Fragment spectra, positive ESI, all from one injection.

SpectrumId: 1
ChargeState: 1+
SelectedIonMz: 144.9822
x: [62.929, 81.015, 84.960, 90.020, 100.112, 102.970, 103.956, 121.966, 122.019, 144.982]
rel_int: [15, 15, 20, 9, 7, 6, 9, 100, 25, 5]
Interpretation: Likely inorganic or metal-containing ion. Estimated probability 0.80. Retention 5.9 min.

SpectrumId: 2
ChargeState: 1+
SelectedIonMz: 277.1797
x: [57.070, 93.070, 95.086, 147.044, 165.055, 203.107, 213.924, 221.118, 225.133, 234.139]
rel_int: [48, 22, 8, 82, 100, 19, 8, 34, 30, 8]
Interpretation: [M+H]+ of C17H24O3; best candidate, uncertain: 3,5-Di-tert-butyl-4-hydroxycinnamic acid, (E)-, CC(C)(C)c1cc(C=CC(=O)O)cc(C(C)(C)C)c1O. Estimated probability 0.63. Retention 5.9 min.
Annotated peaks: m/z 221.118 C13H17O3+ loss of C4H8 | m/z 203.107 C13H15O2+ loss of C4H10O | m/z 165.055 C9H9O3+ loss of C8H16 | m/z 147.044 C9H7O2+ loss of C8H18O | m/z 95.086 C7H11+ loss of C10H14O3 | m/z 93.070 C7H9+ loss of C10H16O3 | m/z 57.070 C4H9+
Possible structures for C17H24O3 [M+H]+ (probability): 3,5-Di-tert-butyl-4-hydroxycinnamic acid, (E)-, CC(C)(C)c1cc(C=CC(=O)O)cc(C(C)(C)C)c1O, p=0.63 | 3-(3,5-ditert-butyl-2-hydroxyphenyl)prop-2-enoic acid, CC(C)(C)c1cc(C=CC(=O)O)c(O)c(C(C)(C)C)c1, p=0.04 | 6,8-ditert-butyl-2-hydroxy-2,3-dihydrochromen-4-one, CC(C)(C)c1cc2c(c(C(C)(C)C)c1)OC(O)CC2=O, p=0.03 | something else, p=0.30

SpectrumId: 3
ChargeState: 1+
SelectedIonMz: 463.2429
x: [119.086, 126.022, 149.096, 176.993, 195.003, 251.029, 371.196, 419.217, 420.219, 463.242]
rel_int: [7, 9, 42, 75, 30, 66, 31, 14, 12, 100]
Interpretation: Tentatively the lipid LPG O-14:1 (C20H41O8P, [M+Na]+). Estimated probability 0.58. Retention 5.9 min.
Annotated peaks: m/z 463.242 C20H41NaO8P+ precursor | m/z 419.217 C18H37NaO7P+ loss of C2H4O | m/z 371.196 C17H33NaO5P+ loss of C3H8O3 | m/z 251.029 C6H13NaO7P+ | m/z 195.003 C3H9NaO6P+ | m/z 176.993 C3H7NaO5P+ | m/z 149.096 C10H13O+ | m/z 119.086 C9H11+

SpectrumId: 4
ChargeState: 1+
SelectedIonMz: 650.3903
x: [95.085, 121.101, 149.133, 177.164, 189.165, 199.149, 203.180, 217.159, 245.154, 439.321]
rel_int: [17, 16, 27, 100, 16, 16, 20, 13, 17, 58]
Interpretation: C35H56NO10+; most likely C35H52O10 as [M+NH4]+. No structure assigned. Estimated probability 0.90. Retention 6.0 min.
Annotated peaks: m/z 439.321 C29H43O3+ | m/z 245.154 C16H21O2+ | m/z 217.159 C15H21O+ | m/z 203.180 C15H23+ | m/z 199.149 C15H19+ | m/z 189.165 C14H21+ | m/z 177.164 C13H21+ | m/z 149.133 C11H17+ | m/z 121.101 C9H13+ | m/z 95.085 C7H11+

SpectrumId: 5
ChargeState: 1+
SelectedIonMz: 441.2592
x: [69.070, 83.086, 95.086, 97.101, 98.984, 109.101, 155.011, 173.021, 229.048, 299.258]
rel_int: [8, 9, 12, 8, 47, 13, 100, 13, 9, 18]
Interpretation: Tentatively the lipid LPG O-14:1 (C20H41O8P, [M+H]+). Estimated probability 0.60. Retention 6.0 min.
Annotated peaks: m/z 299.258 C18H35O3+ loss of C2H7O5P | m/z 229.048 C6H14O7P+ | m/z 173.021 C3H10O6P+ | m/z 155.011 C3H8O5P+ | m/z 109.101 C8H13+ | m/z 98.984 H4O4P+ | m/z 97.101 C7H13+ | m/z 95.086 C7H11+ | m/z 83.086 C6H11+ | m/z 69.070 C5H9+

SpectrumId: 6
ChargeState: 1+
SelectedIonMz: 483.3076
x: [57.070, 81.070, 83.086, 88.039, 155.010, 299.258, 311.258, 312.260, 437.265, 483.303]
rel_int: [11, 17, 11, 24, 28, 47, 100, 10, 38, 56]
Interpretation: Neutral losses: C2H6O to 437.265. Low-mass fragments fit 88.039 C3H6NO2+, 83.086 C6H11+, 81.070 C6H9+, 57.070 C4H9+. Retention 6.0 min.

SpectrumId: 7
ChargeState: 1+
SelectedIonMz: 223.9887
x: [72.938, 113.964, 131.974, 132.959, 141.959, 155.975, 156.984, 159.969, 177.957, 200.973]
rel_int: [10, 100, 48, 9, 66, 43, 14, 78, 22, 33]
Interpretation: Likely inorganic or metal-containing ion. Estimated probability 0.80. Retention 6.0 min.

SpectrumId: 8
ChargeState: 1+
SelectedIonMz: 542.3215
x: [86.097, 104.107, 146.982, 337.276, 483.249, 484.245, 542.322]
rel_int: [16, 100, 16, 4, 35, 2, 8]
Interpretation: C26H50NNaO7P+; most likely C26H50NO7P as [M+Na]+. No structure assigned. Likely class: Glycerophospholipids. Estimated probability 0.94. Retention 6.0 min.
Annotated peaks: m/z 542.322 C26H50NNaO7P+ precursor | m/z 483.249 C23H41NaO7P+ loss of C3H9N | m/z 337.276 C21H37O3+ | m/z 146.982 C2H5NaO4P+ | m/z 104.107 C5H14NO+ | m/z 86.097 C5H12N+

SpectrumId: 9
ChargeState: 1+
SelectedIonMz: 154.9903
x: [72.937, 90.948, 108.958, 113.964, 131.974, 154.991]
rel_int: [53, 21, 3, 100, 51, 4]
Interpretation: Likely inorganic or metal-containing ion. Estimated probability 0.80. Retention 6.0 min.

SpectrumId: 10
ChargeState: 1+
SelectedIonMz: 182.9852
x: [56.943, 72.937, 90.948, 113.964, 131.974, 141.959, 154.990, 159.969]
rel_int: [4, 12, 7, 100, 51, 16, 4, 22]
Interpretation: Likely inorganic or metal-containing ion. Estimated probability 0.80. Retention 6.0 min.

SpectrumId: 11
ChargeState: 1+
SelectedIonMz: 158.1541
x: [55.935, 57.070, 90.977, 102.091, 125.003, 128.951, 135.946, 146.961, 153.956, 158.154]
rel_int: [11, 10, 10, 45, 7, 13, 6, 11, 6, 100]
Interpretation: C9H20NO+; most likely C9H19NO as [M+H]+. No structure assigned. Retention 6.1 min.

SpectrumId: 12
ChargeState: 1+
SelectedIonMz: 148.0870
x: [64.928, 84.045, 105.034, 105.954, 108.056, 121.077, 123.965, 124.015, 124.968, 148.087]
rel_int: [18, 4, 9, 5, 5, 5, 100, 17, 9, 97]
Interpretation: Ion formula probably C8H10N3+. This scan alone may not settle the call. Retention 6.1 min.

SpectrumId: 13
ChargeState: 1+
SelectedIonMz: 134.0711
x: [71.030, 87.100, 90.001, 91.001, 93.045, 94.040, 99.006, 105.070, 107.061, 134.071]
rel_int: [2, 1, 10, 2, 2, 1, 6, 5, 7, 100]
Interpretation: C7H8N3+; most likely C7H7N3 as [M+H]+. No structure assigned. Retention 6.1 min.

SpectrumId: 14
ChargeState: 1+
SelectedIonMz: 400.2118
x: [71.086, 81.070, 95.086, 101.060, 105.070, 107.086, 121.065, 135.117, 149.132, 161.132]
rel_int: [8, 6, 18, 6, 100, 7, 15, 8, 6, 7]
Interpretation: Ion formula probably C23H30NO5+. Estimated probability 0.52. Retention 6.1 min.
Annotated peaks: m/z 161.132 C12H17+ | m/z 149.132 C11H17+ | m/z 135.117 C10H15+ | m/z 121.065 C8H9O+ | m/z 107.086 C8H11+ | m/z 105.070 C8H9+ | m/z 101.060 C5H9O2+ | m/z 95.086 C7H11+ | m/z 81.070 C6H9+ | m/z 71.086 C5H11+

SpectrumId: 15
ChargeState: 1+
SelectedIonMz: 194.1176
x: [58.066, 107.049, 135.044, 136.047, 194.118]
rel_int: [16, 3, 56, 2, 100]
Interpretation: [M]+ of C11H16NO2; best candidate, uncertain: (4-carboxyphenyl)methyl-trimethylazanium, C[N+](C)(C)Cc1ccc(C(=O)O)cc1. Estimated probability 0.58. Retention 6.1 min.
Annotated peaks: m/z 194.118 C11H16NO2+ precursor | m/z 135.044 C8H7O2+ loss of C3H9N | m/z 107.049 C7H7O+ loss of C4H9NO | m/z 58.066 C3H8N+ loss of C8H8O2
Possible structures for C11H16NO2 [M]+ (probability): (4-carboxyphenyl)methyl-trimethylazanium, C[N+](C)(C)Cc1ccc(C(=O)O)cc1, p=0.58 | (3-carboxyphenyl)methyl-trimethylazanium, C[N+](C)(C)Cc1cccc(C(=O)O)c1, p=0.06 | something else, p=0.36

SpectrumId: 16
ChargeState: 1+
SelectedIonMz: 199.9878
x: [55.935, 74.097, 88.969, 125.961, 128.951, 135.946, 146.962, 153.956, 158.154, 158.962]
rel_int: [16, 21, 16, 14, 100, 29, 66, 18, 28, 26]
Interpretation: Likely inorganic or metal-containing ion. Estimated probability 0.80. Retention 6.1 min.

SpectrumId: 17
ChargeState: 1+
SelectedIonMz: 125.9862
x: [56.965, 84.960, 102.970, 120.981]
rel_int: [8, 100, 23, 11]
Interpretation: Likely calcium adduct ion: CaC3H4NO2+. Estimated probability 0.65. Retention 6.2 min.

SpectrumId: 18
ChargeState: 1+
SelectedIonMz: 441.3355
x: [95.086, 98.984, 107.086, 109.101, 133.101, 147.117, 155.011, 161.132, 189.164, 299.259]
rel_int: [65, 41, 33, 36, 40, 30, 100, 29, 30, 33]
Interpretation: Ion formula C29H45O3+; adduct and structure open. This scan alone may not settle the call. Estimated probability 0.92. Retention 6.2 min.
Annotated peaks: m/z 299.259 C18H35O3+ loss of C11H10 | m/z 189.164 C14H21+ | m/z 161.132 C12H17+ | m/z 147.117 C11H15+ | m/z 133.101 C10H13+ | m/z 109.101 C8H13+ | m/z 107.086 C8H11+ | m/z 95.086 C7H11+

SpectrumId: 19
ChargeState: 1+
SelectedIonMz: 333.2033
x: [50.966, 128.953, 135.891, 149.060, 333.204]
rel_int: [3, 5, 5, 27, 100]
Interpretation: Ion formula probably C18H30NaO4+. This scan alone may not settle the call. Estimated probability 0.69. Retention 6.2 min.
Annotated peaks: m/z 333.204 C18H30NaO4+ precursor | m/z 149.060 C9H9O2+ loss of C9H21NaO2
Possible structures for C18H30O4 [M+Na]+ (probability): 4-hydroxy-6-(2-hydroxytridecyl)-pyran-2-one, CCCCCCCCCCCC(O)Cc1cc(O)cc(=O)o1, p=0.07 | Hygrophorone C12, CCCCCCCCCCCCC(=O)C1(O)C(=O)C=CC1O, p=0.03 | something else, p=0.90

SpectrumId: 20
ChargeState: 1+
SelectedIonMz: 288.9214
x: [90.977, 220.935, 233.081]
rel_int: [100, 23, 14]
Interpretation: Likely inorganic or metal-containing ion. Estimated probability 0.65. Retention 6.2 min.

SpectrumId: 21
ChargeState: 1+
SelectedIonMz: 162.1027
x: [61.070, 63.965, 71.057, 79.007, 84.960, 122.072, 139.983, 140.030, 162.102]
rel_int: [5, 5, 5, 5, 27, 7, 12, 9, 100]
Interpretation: Ion formula probably C9H12N3+. This scan alone may not settle the call. Retention 6.2 min.

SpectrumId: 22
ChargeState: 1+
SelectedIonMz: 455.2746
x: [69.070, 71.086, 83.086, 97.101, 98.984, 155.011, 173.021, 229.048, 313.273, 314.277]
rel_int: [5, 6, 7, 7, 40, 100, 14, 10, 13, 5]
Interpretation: Tentatively the lipid LPG O-15:1 (C21H43O8P, [M+H]+). Estimated probability 0.50. Retention 6.2 min.
Annotated peaks: m/z 313.273 C19H37O3+ loss of C2H7O5P | m/z 229.048 C6H14O7P+ | m/z 173.021 C3H10O6P+ | m/z 155.011 C3H8O5P+ | m/z 98.984 H4O4P+ | m/z 97.101 C7H13+ | m/z 83.086 C6H11+ | m/z 71.086 C5H11+ | m/z 69.070 C5H9+

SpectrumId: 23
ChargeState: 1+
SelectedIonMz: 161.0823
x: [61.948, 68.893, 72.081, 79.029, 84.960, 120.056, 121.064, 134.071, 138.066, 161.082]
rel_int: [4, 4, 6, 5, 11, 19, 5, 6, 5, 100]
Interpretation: Ion formula probably C8H9N4+. Estimated probability 0.90. Retention 6.3 min.
Annotated peaks: m/z 161.082 C8H9N4+ precursor | m/z 134.071 C7H8N3+ loss of HCN | m/z 121.064 C6H7N3+• | m/z 120.056 C6H6N3+ loss of C2H3N | m/z 79.029 C4H3N2+ loss of C4H6N2

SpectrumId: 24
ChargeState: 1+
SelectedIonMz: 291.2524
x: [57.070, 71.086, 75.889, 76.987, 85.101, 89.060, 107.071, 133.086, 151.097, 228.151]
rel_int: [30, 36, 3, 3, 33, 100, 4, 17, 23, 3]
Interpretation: Tentatively 2-[2-(2-decoxyethoxy)ethoxy]ethanol, CCCCCCCCCCOCCOCCOCCO or a related isomer (C16H34O4, [M+H]+). Likely class: Organooxygen compounds. Estimated probability 0.54. Retention 6.3 min.
Annotated peaks: m/z 151.097 C6H15O4+ loss of C10H20 | m/z 85.101 C6H13+ | m/z 71.086 C5H11+ | m/z 57.070 C4H9+
Possible structures for C16H34O4 [M+H]+ (probability): 2-[2-(2-decoxyethoxy)ethoxy]ethanol, CCCCCCCCCCOCCOCCOCCO, p=0.54 | 2-[2-(2-decan-2-yloxyethoxy)ethoxy]ethanol, CCCCCCCCC(C)OCCOCCOCCO, p=0.04 | something else, p=0.42

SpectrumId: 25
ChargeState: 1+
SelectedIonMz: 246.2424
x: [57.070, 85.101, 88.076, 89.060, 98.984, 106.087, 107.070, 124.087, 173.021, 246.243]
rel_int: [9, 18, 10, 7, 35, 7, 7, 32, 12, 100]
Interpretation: Ion formula probably C14H32NO2+. This scan alone may not settle the call. Retention 6.3 min.

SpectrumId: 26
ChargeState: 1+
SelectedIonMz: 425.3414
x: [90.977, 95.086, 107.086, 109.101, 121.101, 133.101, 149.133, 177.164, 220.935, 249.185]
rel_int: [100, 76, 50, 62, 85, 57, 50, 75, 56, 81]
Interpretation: Ion formula C29H45O2+; adduct and structure open. Estimated probability 1.00. Retention 6.3 min.
Annotated peaks: m/z 249.185 C16H25O2+ loss of C13H20 | m/z 177.164 C13H21+ | m/z 149.133 C11H17+ | m/z 133.101 C10H13+ | m/z 121.101 C9H13+ | m/z 109.101 C8H13+ | m/z 107.086 C8H11+ | m/z 95.086 C7H11+

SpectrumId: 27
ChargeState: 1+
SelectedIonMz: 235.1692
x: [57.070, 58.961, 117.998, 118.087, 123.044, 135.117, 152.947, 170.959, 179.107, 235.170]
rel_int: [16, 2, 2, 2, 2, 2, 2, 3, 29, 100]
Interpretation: [M+H]+ of C15H22O2, probably 3,5-Ditert-butyl-4-hydroxybenzaldehyde, CC(C)(C)c1cc(C=O)cc(C(C)(C)C)c1O. Estimated probability 0.75. Retention 6.3 min.
Annotated peaks: m/z 235.170 C15H23O2+ precursor | m/z 179.107 C11H15O2+ (*c1cc(C=O)cc(C(C)(C)C)c1O) | m/z 135.117 C10H15+ loss of C5H8O2 | m/z 123.044 C7H7O2+ loss of C8H16 | m/z 57.070 C4H9+ (*C(C)(C)C)
Possible structures for C15H22O2 [M+H]+ (probability): 3,5-Ditert-butyl-4-hydroxybenzaldehyde, CC(C)(C)c1cc(C=O)cc(C(C)(C)C)c1O, p=0.75 | 3,5-Di-tert-butylsalicylaldehyde, CC(C)(C)c1cc(C=O)c(O)c(C(C)(C)C)c1, p=0.06 | something else, p=0.19

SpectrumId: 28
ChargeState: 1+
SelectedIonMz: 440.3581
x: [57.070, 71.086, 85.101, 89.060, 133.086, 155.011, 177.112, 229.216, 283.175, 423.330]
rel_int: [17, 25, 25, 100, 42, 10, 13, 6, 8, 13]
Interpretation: Tentatively CCCCCCCCCCOCCOCCOCCOCCOCCOCCO or a related isomer (C22H46O7, [M+NH4]+). Likely class: Organooxygen compounds. Estimated probability 0.62. Retention 6.3 min.
Annotated peaks: m/z 423.330 C22H47O7+ loss of NH3 | m/z 283.175 C12H27O7+ loss of C10H23N | m/z 229.216 C14H29O2+ | m/z 177.112 C8H17O4+ | m/z 133.086 C6H13O3+ | m/z 89.060 C4H9O2+ | m/z 85.101 C6H13+ | m/z 71.086 C5H11+ | m/z 57.070 C4H9+
Possible structures for C22H46O7 [M+NH4]+ (probability): CCCCCCCCCCOCCOCCOCCOCCOCCOCCO, p=0.62 | CC(C)CCCCCCCOCCOCCOCCOCCOCCOCCO, p=0.06 | something else, p=0.32

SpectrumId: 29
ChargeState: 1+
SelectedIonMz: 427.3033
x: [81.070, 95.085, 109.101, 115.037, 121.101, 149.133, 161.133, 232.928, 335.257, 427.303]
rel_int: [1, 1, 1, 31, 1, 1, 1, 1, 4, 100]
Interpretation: Ion formula C22H44NaO6+; adduct and structure open. This scan alone may not settle the call. Estimated probability 0.92. Retention 6.3 min.
Annotated peaks: m/z 427.303 C22H44NaO6+ precursor | m/z 335.257 C19H36NaO3+ loss of C3H8O3 | m/z 115.037 C3H8NaO3+

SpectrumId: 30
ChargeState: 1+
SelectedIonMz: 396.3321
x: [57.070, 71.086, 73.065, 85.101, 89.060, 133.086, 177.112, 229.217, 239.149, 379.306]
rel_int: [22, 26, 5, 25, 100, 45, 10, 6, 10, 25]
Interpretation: Tentatively 2-[2-[2-[2-(2-decoxyethoxy)ethoxy]ethoxy]ethoxy]ethanol, CCCCCCCCCCOCCOCCOCCOCCOCCO or a related isomer (C20H42O6, [M+NH4]+). Likely class: Organooxygen compounds. Estimated probability 0.53. Retention 6.3 min.
Annotated peaks: m/z 379.306 C20H43O6+ loss of NH3 | m/z 239.149 C10H23O6+ loss of C10H23N | m/z 177.112 C8H17O4+ | m/z 133.086 C6H13O3+ | m/z 89.060 C4H9O2+ | m/z 85.101 C6H13+ | m/z 73.065 C4H9O+ | m/z 71.086 C5H11+ | m/z 57.070 C4H9+
Possible structures for C20H42O6 [M+NH4]+ (probability): 2-[2-[2-[2-(2-decoxyethoxy)ethoxy]ethoxy]ethoxy]ethanol, CCCCCCCCCCOCCOCCOCCOCCOCCO, p=0.53 | CCCCC(C)CCCCOCCOCCOCCOCCOCCO, p=0.06 | CCCCCCC(C)CCOCCOCCOCCOCCOCCO, p=0.05 | CC(C)CCCCCCCOCCOCCOCCOCCOCCO, p=0.04 | CCCCCC(C)CCCOCCOCCOCCOCCOCCO, p=0.04 | something else, p=0.28

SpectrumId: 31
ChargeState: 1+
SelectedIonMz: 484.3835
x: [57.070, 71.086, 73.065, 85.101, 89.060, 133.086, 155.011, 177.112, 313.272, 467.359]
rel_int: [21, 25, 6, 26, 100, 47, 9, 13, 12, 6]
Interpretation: Tentatively CCCCCCCCCCOCCOCCOCCOCCOCCOCCOCCO or a related isomer (C24H50O8, [M+NH4]+). Likely class: Organooxygen compounds. Estimated probability 0.67. Retention 6.3 min.
Annotated peaks: m/z 467.359 C24H51O8+ loss of NH3 | m/z 177.112 C8H17O4+ | m/z 133.086 C6H13O3+ | m/z 89.060 C4H9O2+ | m/z 85.101 C6H13+ | m/z 73.065 C4H9O+ | m/z 71.086 C5H11+ | m/z 57.070 C4H9+
Possible structures for C24H50O8 [M+NH4]+ (probability): CCCCCCCCCCOCCOCCOCCOCCOCCOCCOCCO, p=0.67 | something else, p=0.33

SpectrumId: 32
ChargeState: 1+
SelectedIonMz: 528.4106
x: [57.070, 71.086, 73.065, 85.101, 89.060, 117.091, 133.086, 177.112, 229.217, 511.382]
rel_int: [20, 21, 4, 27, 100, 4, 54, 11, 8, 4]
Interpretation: Likely CCCCCCCCCCOCCOCCOCCOCCOCCOCCOCCOCCO or a close isomer (C26H54O9, [M+NH4]+). Likely class: Organooxygen compounds. Estimated probability 0.71. Retention 6.3 min.
Annotated peaks: m/z 229.217 C14H29O2+ | m/z 177.112 C8H17O4+ | m/z 133.086 C6H13O3+ | m/z 117.091 C6H13O2+ | m/z 89.060 C4H9O2+ | m/z 85.101 C6H13+ | m/z 71.086 C5H11+ | m/z 57.070 C4H9+
Possible structures for C26H54O9 [M+NH4]+ (probability): CCCCCCCCCCOCCOCCOCCOCCOCCOCCOCCOCCO, p=0.71 | something else, p=0.29

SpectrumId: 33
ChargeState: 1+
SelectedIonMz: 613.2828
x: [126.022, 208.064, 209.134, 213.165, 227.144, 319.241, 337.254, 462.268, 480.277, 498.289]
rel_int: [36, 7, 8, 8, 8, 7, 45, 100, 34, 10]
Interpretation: Ion formula C26H49N2O10S2+; adduct and structure open. Likely class: Steroids and steroid derivatives. Estimated probability 0.99. Retention 6.3 min.
Annotated peaks: m/z 337.254 C24H33O+ | m/z 227.144 C16H19O+ | m/z 213.165 C16H21+ | m/z 209.134 C16H17+ | m/z 208.064 C7H14NO4S+ | m/z 126.022 C2H8NO3S+

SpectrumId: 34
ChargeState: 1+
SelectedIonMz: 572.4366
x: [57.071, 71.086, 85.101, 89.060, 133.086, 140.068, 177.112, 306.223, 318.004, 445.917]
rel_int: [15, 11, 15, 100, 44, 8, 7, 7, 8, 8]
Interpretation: Tentatively CCCCCCCCCCOCCOCCOCCOCCOCCOCCOCCOCCOCCO or a related isomer (C28H58O10, [M+NH4]+). Likely class: Organooxygen compounds. Estimated probability 0.51. Retention 6.3 min.
Annotated peaks: m/z 306.223 C22H28N+ | m/z 177.112 C8H17O4+ | m/z 133.086 C6H13O3+ | m/z 89.060 C4H9O2+ | m/z 85.101 C6H13+ | m/z 71.086 C5H11+ | m/z 57.071 C4H9+
Possible structures for C28H58O10 [M+NH4]+ (probability): CCCCCCCCCCOCCOCCOCCOCCOCCOCCOCCOCCOCCO, p=0.51 | CC(C)CCCCCCCOCCOCCOCCOCCOCCOCCOCCOCCOCCO, p=0.04 | something else, p=0.45
